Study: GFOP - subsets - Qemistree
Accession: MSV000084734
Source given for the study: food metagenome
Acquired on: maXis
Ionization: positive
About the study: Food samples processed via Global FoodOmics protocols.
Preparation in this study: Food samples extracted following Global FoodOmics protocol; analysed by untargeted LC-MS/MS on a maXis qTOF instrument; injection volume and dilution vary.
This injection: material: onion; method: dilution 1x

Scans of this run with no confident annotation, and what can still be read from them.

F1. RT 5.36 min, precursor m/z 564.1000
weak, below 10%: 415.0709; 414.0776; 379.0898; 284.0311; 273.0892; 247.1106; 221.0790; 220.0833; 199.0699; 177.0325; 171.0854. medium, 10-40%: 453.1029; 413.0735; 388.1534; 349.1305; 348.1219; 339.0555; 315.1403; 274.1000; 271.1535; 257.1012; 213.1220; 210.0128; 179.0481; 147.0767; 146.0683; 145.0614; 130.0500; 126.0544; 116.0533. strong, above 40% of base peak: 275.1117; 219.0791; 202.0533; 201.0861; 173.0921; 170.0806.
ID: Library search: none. No formula scored well. Low-mass fragments fit 173.0921 C7H13N2O3+, 147.0767 C5H11N2O3+, 130.0500 C5H8NO3+.

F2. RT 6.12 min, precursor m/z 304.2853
weak, below 10%: 287.2770; 257.2628; 248.2344; 122.0397; 97.1019 [C7H13+]; 95.0845; 83.0918; 81.0725. medium, 10-40%: 304.2843 [precursor]; 269.2658; 250.2528 [C17H32N+ (loss of 3 H2O)]; 240.2693 [C16H34N+ (loss of CH2O2 + H2O)]; 238.2540 [C16H32N+ (loss of CH6O3)]; 60.0471. strong, above 40% of base peak: 286.2736 [C17H36NO2+ (loss of H2O)]; 268.2637 [C17H34NO+ (loss of 2 H2O)]; 256.2648 [C16H34NO+ (loss of CH4O2)]; 137.0603.
ID: Best ion formula, uncertain: C17H38NO3+. (p = 0.86)

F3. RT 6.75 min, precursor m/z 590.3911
weak, below 10%: 590.3875 [precursor]; 430.3498; 411.3314; 392.3178; 314.2691; 272.2610; 139.0961; 139.0747 [C8H11O2+]; 126.0910. medium, 10-40%: 429.3430; 410.3285 [C24H44NO4+ (loss of C6H12O6)]; 174.1137; 156.1026 [C8H14NO2+]; 138.0910 [C8H12NO+]. strong, above 40% of base peak: 428.3387 [C24H46NO5+ (loss of C6H10O5)].
ID: Best ion formula, uncertain: C30H56NO10+. (p = 0.65)

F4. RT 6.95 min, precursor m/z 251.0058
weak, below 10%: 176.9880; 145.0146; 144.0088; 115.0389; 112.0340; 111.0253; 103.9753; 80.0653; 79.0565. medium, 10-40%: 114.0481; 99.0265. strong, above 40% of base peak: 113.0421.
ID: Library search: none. Ranked ion formulas (unconfirmed): C10H13Cl2OS+ (score 0.14, explains 44%). Low-mass fragments fit 115.0389 C5H7O3+.

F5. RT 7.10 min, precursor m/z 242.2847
weak, below 10%: 71.0870. medium, 10-40%: 85.1011 [C6H13+ (loss of C10H23N)]. strong, above 40% of base peak: 242.2840 [precursor].
ID: Composition C16H36N+; not identified further. Likely class: Organonitrogen compounds. A better scan would help confirm this. (p = 0.96)

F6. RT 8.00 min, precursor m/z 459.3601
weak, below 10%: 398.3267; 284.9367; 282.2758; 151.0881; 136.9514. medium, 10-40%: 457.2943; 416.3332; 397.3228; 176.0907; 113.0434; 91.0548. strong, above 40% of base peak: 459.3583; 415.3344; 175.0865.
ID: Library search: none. Ranked ion formulas (unconfirmed): C28H47N2O3+ (score 0.10, explains 50%). Low-mass fragments fit 91.0548 C7H7+. Often a marker: 91.0548 (benzyl or tropylium); isomers are possible.

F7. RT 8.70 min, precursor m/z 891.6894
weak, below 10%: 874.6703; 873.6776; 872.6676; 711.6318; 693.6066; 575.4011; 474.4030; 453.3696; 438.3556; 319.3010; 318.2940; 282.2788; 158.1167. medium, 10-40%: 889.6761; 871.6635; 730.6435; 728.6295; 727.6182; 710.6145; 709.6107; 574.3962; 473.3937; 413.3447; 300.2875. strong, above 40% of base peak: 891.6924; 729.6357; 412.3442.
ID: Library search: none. No formula scored well. Mass differences fit H2O to 873.6776, C6H10O5 to 729.6357.

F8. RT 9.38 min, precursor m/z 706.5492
weak, below 10%: 577.5173 [C37H69O4+ (loss of CH7NO6)]; 528.4881; 524.4555; 522.4547; 509.4745; 505.4480 [C29H61O6+]; 490.4630; 487.4300; 383.3715; 365.1050; 304.2793; 300.2536 [C17H34NO3+]; 279.2555; 272.2592 [C16H34NO2+]; 269.2633; 264.2705; 262.2213; 261.2237; 258.2395; 255.2455; 236.2378 [C16H30N+]. medium, 10-40%: 545.5025; 544.4935 [C32H66NO5+ (loss of C6H10O5)]; 523.4520; 508.4738 [C32H62NO3+ (loss of C6H14O7)]; 286.2757 [C17H36NO2+]; 282.2826; 251.2407; 250.2512. strong, above 40% of base peak: 527.4869; 526.4836 [C32H64NO4+ (loss of C6H12O6)]; 268.2646 [C17H34NO+].
ID: Probably HexCer 32:0;O4, C38H75NO10, as [M+H]+. (p = 0.76)

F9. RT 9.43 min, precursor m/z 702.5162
weak, below 10%: 700.4653; 699.9811; 604.5529; 354.2708; 337.2709; 313.2780; 298.2408; 296.2589 [C18H34NO2+]; 279.2379; 263.2336; 239.2436; 201.0561; 137.1314; 127.0147; 123.1188; 109.1018 [C8H13+]; 95.0866; 83.0859 [C6H11+]. medium, 10-40%: 699.4692; 577.5198 [C37H69O4+ (loss of CH3NO6)]; 504.4471; 278.2492 [C18H32NO+]; 261.2215 [C18H29O+]; 244.2281 [C14H30NO2+]; 183.0414. strong, above 40% of base peak: 576.5071; 575.5051 [C37H67O4+ (loss of CH5NO6)]; 523.4556; 522.4545 [C32H60NO4+ (loss of C6H12O6)].
ID: Best ion formula, uncertain: C38H72NO10+. (p = 0.78)

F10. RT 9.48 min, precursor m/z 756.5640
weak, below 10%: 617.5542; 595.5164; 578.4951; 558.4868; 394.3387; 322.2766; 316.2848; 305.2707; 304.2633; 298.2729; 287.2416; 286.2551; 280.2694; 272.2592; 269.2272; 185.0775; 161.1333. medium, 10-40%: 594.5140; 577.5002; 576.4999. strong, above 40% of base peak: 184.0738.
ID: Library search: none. No formula scored well. Mass differences fit C6H10O5 to 594.5140, C6H12O6 to 576.4999.

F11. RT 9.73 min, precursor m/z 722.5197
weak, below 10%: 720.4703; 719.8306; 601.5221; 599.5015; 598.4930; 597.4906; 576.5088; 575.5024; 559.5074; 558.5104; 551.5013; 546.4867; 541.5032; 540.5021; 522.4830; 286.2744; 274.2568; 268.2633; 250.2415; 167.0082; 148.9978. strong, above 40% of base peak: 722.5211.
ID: Best ion formula, uncertain: C39H73NNaO9+. This ion alone may not settle the call.

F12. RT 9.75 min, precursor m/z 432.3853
weak, below 10%: 312.3273; 122.0679; 109.1024; 103.0545. medium, 10-40%: 432.3836 [precursor]; 138.0916 [C8H12NO+]. strong, above 40% of base peak: 121.0650 [C8H9O+].
ID: [M+H]+ of C28H49NO2; probably N-[2-(4-hydroxyphenyl)ethyl]icosanamide, CCCCCCCCCCCCCCCCCCCC(=O)NCCc1ccc(O)cc1 or a near isomer. (p = 0.85).
Ranked candidates for C28H49NO2 [M+H]+: 48% N-[2-(4-hydroxyphenyl)ethyl]icosanamide, CCCCCCCCCCCCCCCCCCCC(=O)NCCc1ccc(O)cc1 | 52% other

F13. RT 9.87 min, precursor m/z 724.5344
weak, below 10%: 722.5279; 722.0057; 708.5446; 603.5336 [C37H72NaO4+ (loss of C2H3NO5)]; 602.5230; 601.5210; 600.5042; 599.5025 [C37H68NaO4+ (loss of C2H7NO5)]; 598.4882; 597.4848; 597.4209; 575.5004 [C35H68NaO4+ (loss of C4H7NO5)]; 552.5072; 551.5043; 550.4804; 548.5026 [C33H67NNaO3+ (loss of C6H8O6)]; 546.4918; 530.4892 [C33H65NNaO2+ (loss of C6H10O7)]; 528.4792; 467.2555; 396.3557; 337.2750 [C21H37O3+]; 288.2704; 280.2650 [C18H34NO+]; 274.2487; 263.2332 [C16H32NaO+]; 262.2527 [C18H32N+]; 261.2218 [C18H29O+]; 183.0440 [C12H7O2+]; 167.0085; 148.9971. strong, above 40% of base peak: 724.5356 [precursor].
ID: Best ion formula, uncertain: C39H75NNaO9+. This ion alone may not settle the call. (p = 0.55)

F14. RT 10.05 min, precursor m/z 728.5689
weak, below 10%: 725.5114; 602.5266; 600.5229; 599.5001; 552.5036; 551.4904; 531.5071; 530.4952 [C35H64NO2+ (loss of C6H14O7)]; 326.2685; 312.2903 [C19H38NO2+]; 300.2898; 295.2834; 282.2799 [C18H36NO+]; 280.2339; 278.2467; 277.2608; 276.2674 [C19H34N+]; 261.2216 [C18H29O+]; 260.2496; 259.2423 [C19H31+]; 247.2422; 147.1167; 133.0982; 121.1025; 97.0986; 95.0856; 83.0860. medium, 10-40%: 601.5226 [C39H69O4+ (loss of C2H9NO5)]; 567.5192; 566.5153 [C35H68NO4+ (loss of C6H10O5)]; 550.4864; 549.5072; 294.2807 [C19H36NO+]; 279.2309 [C18H31O2+]; 272.2576 [C16H34NO2+]. strong, above 40% of base peak: 548.5052 [C35H66NO3+ (loss of C6H12O6)].
ID: Likely formula C41H77NO9 ([M+H]+, ion C41H78NO9+). Likely class: Sphingolipids. (p = 0.80)

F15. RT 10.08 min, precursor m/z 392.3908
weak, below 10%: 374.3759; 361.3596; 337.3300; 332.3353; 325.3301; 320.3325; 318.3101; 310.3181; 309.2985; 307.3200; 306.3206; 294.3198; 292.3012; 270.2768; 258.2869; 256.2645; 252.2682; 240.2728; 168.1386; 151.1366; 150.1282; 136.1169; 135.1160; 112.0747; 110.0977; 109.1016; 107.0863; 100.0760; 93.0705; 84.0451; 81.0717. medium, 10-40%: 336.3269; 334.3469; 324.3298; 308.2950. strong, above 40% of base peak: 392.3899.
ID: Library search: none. Ranked ion formulas (unconfirmed): C26H50NO+ (score 0.44, explains 53%). Mass differences fit C4H8 to 336.3269. Low-mass fragments fit 168.1386 C10H18NO+, 150.1282 C10H16N+, 109.1016 C8H13+, 107.0863 C8H11+, 100.0760 C5H10NO+, 93.0705 C7H9+, 84.0451 C4H6NO+.

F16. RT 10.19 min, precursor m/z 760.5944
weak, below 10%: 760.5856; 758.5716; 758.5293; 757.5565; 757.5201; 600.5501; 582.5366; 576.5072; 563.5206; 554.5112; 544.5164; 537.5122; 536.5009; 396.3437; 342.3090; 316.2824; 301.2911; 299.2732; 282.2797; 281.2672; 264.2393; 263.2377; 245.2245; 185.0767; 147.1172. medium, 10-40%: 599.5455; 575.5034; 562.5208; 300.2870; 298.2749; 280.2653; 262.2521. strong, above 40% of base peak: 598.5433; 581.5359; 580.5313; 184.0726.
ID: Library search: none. No formula scored well. Mass differences fit C6H10O5 to 598.5433, C6H12O6 to 580.5313.
